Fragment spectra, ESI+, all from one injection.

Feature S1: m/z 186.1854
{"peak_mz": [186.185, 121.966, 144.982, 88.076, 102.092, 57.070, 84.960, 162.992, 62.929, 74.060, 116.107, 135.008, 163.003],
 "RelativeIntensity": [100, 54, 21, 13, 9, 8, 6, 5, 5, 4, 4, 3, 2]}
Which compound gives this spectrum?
Ion formula C11H24NO+; adduct and structure open. Observed at 325 s.

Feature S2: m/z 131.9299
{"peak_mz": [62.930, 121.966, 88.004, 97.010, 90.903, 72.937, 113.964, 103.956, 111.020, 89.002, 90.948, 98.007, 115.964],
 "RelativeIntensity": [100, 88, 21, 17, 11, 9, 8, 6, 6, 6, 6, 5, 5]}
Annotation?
Likely inorganic or metal-containing ion. Observed at 371 s.

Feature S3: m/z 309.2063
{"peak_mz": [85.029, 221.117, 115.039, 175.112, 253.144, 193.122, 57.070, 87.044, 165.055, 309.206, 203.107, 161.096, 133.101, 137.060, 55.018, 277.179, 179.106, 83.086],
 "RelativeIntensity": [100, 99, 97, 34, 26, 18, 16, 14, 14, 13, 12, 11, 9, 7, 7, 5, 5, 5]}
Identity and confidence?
Likely formula C18H28O4 ([M+H]+, ion C18H29O4+). Observed at 370 s.
Assigned peaks: 55.018: C3H3O+; 57.070: C4H9+; 83.086: C6H11+; 85.029: C4H5O2+; 87.044: C4H7O2+; 115.039: C5H7O3+ (C13H22O lost); 133.101: C10H13+ (C8H16O4 lost); 137.060: C8H9O2+ (C10H20O2 lost); 161.096: C11H13O+ (C7H16O3 lost); 165.055: C9H9O3+ (C9H20O lost); 175.112: C12H15O+ (C6H14O3 lost); 179.106: C11H15O2+ (C7H14O2 lost); 193.122: C12H17O2+ (C6H12O2 lost); 221.117: C13H17O3+ (C5H12O lost); 253.144: C14H21O4+ (C4H8 lost); 309.206: precursor

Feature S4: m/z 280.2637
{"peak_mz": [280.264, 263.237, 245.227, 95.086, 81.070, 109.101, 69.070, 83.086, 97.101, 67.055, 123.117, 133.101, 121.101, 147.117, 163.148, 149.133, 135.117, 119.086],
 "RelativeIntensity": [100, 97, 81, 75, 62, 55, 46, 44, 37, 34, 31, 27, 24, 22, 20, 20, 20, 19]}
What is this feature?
Ion formula C18H34NO+; adduct and structure open. Class: Fatty Acyls. Observed at 415 s.
Assigned peaks: 67.055: C5H7+; 69.070: C5H9+; 81.070: C6H9+ (C12H25NO lost); 83.086: C6H11+ (C12H23NO lost); 95.086: C7H11+ (C11H23NO lost); 97.101: C7H13+ (C11H21NO lost); 109.101: C8H13+ (C10H21NO lost); 119.086: C9H11+ (C9H23NO lost); 121.101: C9H13+ (C9H21NO lost); 123.117: C9H15+ (C9H19NO lost); 133.101: C10H13+ (C8H21NO lost); 135.117: C10H15+ (C8H19NO lost); 147.117: C11H15+ (C7H19NO lost); 149.133: C11H17+ (C7H17NO lost); 163.148: C12H19+ (C6H15NO lost); 245.227: C18H29+ (H2O + NH3 lost); 263.237: C18H31O+ (NH3 lost); 280.264: precursor

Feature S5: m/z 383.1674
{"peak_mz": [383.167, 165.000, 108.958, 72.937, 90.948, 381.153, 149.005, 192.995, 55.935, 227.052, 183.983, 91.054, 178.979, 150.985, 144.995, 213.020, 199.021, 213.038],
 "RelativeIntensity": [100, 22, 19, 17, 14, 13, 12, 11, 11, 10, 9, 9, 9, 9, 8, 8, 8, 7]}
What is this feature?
Reads as iron adduct ion (FeC14H35N2O4S+). Observed at 442 s.

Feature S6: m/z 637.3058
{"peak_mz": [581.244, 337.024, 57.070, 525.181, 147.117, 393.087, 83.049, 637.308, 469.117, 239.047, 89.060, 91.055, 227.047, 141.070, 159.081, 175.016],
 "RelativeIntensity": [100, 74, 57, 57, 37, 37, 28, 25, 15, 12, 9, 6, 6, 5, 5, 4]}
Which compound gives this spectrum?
Ion formula probably C33H51O8P2+. Observed at 472 s.
Possible structures for C33H50O8P2 [M+H]+ (probability): 0.49 CC(C)(C)c1ccc(OP2(=O)OCC3(CO2)COP(=O)(Oc2ccc(C(C)(C)C)cc2C(C)(C)C)OC3)c(C(C)(C)C)c1; 0.51 not listed
Assigned peaks: 57.070: C4H9+; 83.049: C5H7O+; 91.055: C7H7+; 141.070: C11H9+; 147.117: C11H15+; 159.081: C11H11O+; 175.016: C6H8O4P+; 227.047: C10H12O4P+; 239.047: C11H12O4P+; 337.024: C11H15O8P2+; 393.087: C15H23O8P2+; 469.117: C21H27O8P2+ (C12H24 lost); 525.181: C25H35O8P2+ (C8H16 lost); 581.244: C29H43O8P2+ (C4H8 lost); 637.308: precursor

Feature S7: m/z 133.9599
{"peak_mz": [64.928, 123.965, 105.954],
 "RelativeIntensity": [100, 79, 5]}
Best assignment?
Likely inorganic or metal-containing ion. Observed at 459 s.

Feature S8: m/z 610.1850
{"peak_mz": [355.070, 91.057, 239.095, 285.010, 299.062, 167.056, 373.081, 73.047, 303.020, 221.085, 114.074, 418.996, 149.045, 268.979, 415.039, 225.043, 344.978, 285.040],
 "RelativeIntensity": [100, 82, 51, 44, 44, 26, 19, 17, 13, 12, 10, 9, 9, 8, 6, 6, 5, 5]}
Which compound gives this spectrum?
Likely siloxane background ion. Observed at 612 s.

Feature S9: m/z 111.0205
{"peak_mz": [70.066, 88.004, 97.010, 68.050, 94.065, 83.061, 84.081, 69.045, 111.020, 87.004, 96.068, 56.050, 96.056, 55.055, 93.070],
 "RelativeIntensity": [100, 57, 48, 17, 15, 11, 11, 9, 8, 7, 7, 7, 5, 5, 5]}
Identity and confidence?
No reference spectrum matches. No formula scored well. Observed at 569 s.

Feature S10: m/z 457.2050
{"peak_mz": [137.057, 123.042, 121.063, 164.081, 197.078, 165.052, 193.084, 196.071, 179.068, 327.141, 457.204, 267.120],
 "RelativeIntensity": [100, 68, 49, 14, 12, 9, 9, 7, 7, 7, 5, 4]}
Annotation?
Likely formula C20H34O10 ([M+Na]+, ion C20H34NaO10+). Observed at 326 s.
Assigned peaks: 121.063: C6H10NaO+; 123.042: C5H8NaO2+; 137.057: C6H10NaO2+; 165.052: C7H10NaO3+; 179.068: C8H12NaO3+; 193.084: C9H14NaO3+; 197.078: C8H14NaO4+; 267.120: C12H20NaO5+ (C8H14O5 lost); 327.141: C14H24NaO7+ (C6H10O3 lost); 457.204: precursor

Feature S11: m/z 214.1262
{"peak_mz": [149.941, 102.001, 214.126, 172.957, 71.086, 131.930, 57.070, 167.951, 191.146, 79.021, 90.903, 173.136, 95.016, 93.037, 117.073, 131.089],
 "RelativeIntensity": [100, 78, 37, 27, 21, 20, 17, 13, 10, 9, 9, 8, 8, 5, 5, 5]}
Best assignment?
Ion formula C11H20NOS+; adduct and structure open. Observed at 312 s.

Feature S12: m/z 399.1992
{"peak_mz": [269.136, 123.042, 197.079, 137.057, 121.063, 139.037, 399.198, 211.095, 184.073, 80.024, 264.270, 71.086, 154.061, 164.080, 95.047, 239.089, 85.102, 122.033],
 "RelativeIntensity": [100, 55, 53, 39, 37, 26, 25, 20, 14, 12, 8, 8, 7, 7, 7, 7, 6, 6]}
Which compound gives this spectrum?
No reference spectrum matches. Candidate ion formulas, none certain: C18H32NaO8+ 0.59. If right, neutral C18H32O8, [M+Na]+. Assuming C18H32NaO8+: peaks explained: 269.136 C12H22NaO5+, 239.089 C10H16NaO5+, 211.095 C9H16NaO4+, 197.079 C8H14NaO4+, 139.037 C5H8NaO3+, 137.057 C6H10NaO2+, 123.042 C5H8NaO2+, 121.063 C6H10NaO+, 95.047 C4H8NaO+, 85.102 C6H13+, 71.086 C5H11+. Observed at 312 s.

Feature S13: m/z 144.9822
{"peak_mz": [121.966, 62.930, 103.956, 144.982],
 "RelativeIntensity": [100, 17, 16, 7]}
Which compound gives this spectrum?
Likely inorganic or metal-containing ion. Observed at 401 s.

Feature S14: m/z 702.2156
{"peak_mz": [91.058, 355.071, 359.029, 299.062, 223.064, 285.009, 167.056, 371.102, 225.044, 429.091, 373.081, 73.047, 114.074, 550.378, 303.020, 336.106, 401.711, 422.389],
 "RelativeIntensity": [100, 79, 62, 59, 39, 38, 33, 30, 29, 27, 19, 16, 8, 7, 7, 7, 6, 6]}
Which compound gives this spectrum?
Likely siloxane background ion. Observed at 558 s.

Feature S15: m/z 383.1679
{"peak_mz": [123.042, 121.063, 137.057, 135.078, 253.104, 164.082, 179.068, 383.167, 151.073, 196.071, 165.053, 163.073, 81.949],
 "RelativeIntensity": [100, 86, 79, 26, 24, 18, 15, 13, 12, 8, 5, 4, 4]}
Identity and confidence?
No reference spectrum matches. Candidate ion formulas, none certain: C17H28NaO8+ 0.62. If right, neutral C17H28O8, [M+Na]+. Assuming C17H28NaO8+: peaks explained: 253.104 C11H18NaO5+, 179.068 C8H12NaO3+, 165.053 C7H10NaO3+, 163.073 C8H12NaO2+, 151.073 C7H12NaO2+, 137.057 C6H10NaO2+, 135.078 C7H12NaO+, 123.042 C5H8NaO2+, 121.063 C6H10NaO+. Observed at 331 s.

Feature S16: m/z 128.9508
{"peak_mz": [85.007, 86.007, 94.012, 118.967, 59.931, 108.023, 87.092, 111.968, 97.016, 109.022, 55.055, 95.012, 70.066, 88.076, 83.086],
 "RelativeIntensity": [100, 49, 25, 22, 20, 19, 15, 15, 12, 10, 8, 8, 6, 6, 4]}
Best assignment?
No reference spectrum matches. No formula scored well. Observed at 514 s.

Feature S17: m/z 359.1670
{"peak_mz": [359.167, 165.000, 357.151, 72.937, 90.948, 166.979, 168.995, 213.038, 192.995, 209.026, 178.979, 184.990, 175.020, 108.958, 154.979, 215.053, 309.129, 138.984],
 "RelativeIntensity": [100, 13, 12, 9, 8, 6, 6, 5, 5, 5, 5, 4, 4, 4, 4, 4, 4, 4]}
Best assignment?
Reads as iron adduct ion (FeC17H34NOCl+). A better scan would help confirm this. Observed at 445 s.

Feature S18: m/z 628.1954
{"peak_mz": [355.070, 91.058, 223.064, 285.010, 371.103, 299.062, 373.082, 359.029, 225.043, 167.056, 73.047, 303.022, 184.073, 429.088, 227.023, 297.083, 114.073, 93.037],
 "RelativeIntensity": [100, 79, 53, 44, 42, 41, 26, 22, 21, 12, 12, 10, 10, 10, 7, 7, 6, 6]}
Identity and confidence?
Likely siloxane background ion. Observed at 530 s.

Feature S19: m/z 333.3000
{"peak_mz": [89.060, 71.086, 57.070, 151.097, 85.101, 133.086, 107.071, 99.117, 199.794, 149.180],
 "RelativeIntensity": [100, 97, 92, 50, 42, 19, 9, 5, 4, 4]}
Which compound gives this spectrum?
[M+H]+ of C19H40O4; a weak lead is 2-[2-(2-tridecoxyethoxy)ethoxy]ethanol, CCCCCCCCCCCCCOCCOCCOCCO or something close to it. Class: Organooxygen compounds. Observed at 410 s.
Possible structures for C19H40O4 [M+H]+ (probability): 0.64 2-[2-(2-tridecoxyethoxy)ethoxy]ethanol, CCCCCCCCCCCCCOCCOCCOCCO; 0.04 2-[2-[2-(11-methyldodecoxy)ethoxy]ethoxy]ethanol, CC(C)CCCCCCCCCCOCCOCCOCCO; 0.32 not listed
Assigned peaks: 57.070: C4H9+; 71.086: C5H11+; 85.101: C6H13+; 99.117: C7H15+; 107.071: C4H11O3+; 151.097: C6H15O4+ (C13H26 lost)

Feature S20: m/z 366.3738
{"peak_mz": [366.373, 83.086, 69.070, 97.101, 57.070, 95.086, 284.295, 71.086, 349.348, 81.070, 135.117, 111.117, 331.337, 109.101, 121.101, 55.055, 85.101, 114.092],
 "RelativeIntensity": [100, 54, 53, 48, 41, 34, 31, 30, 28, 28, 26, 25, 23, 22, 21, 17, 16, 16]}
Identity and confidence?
Likely formula C24H47NO ([M+H]+, ion C24H48NO+). Class: Fatty Acyls. Observed at 525 s.
Assigned peaks: 55.055: C4H7+; 57.070: C4H9+; 69.070: C5H9+; 71.086: C5H11+; 81.070: C6H9+; 83.086: C6H11+; 85.101: C6H13+; 95.086: C7H11+; 97.101: C7H13+; 109.101: C8H13+; 111.117: C8H15+; 114.092: C6H12NO+; 121.101: C9H13+; 135.117: C10H15+; 284.295: C18H38NO+ (C6H10 lost); 331.337: C24H43+ (H2O + NH3 lost); 349.348: C24H45O+ (NH3 lost); 366.373: precursor

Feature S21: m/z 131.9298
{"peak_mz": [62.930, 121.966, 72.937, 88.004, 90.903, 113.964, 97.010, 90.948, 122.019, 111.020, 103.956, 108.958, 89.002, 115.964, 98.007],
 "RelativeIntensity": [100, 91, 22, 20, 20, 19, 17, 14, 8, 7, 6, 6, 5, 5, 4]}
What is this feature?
Likely inorganic or metal-containing ion. Observed at 330 s.

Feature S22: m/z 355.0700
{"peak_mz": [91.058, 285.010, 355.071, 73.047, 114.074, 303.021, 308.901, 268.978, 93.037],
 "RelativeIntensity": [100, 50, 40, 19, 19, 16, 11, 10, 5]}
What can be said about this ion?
Likely siloxane background ion. Observed at 494 s.

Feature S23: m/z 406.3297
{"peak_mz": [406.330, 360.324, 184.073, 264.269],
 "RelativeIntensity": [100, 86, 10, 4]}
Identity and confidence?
Ion formula probably C23H45NNaO3+. Observed at 466 s.
Assigned peaks: 264.269: C18H34N+ (C5H11NaO3 lost); 360.324: C22H43NNaO+ (CH2O2 lost); 406.330: precursor

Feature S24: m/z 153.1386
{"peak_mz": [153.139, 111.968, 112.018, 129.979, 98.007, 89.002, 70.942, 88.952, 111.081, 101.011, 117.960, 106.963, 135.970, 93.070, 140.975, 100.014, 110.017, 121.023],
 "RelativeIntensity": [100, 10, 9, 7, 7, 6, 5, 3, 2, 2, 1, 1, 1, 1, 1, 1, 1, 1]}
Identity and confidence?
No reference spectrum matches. No formula scored well. Observed at 503 s.

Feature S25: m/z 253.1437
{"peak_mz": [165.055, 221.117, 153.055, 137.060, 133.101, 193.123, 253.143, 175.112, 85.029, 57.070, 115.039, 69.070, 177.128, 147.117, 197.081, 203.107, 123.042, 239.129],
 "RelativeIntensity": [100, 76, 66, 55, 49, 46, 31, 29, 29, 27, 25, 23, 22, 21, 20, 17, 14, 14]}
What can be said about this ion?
Likely formula C14H20O4 ([M+H]+, ion C14H21O4+). Observed at 415 s.
Assigned peaks: 57.070: C4H9+ (C10H12O4 lost); 69.070: C5H9+ (C9H12O4 lost); 85.029: C4H5O2+ (C10H16O2 lost); 115.039: C5H7O3+ (C9H14O lost); 133.101: C10H13+ (C4H8O4 lost); 137.060: C8H9O2+ (C6H12O2 lost); 147.117: C11H15+ (C3H6O4 lost); 153.055: C8H9O3+ (C6H12O lost); 165.055: C9H9O3+ (C5H12O lost); 175.112: C12H15O+ (C2H6O3 lost); 177.128: C12H17O+ (C2H4O3 lost); 193.123: C12H17O2+ (C2H4O2 lost); 197.081: C10H13O4+ (C4H8 lost); 203.107: C13H15O2+ (CH6O2 lost); 221.117: C13H17O3+ (CH4O lost); 239.129: C13H19O4+ (CH2 lost); 253.143: precursor

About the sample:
Species: Homo sapiens
Instrument: Q Exactive
Preparation in this study: Positive mode LC-MS/MS on Q Exactive with C8, C18 or polar C18 columns.
Method: positive mode, C8 column, Q Exactive
Data set: HIV-Associated Neurocognitive Disorder Column Test
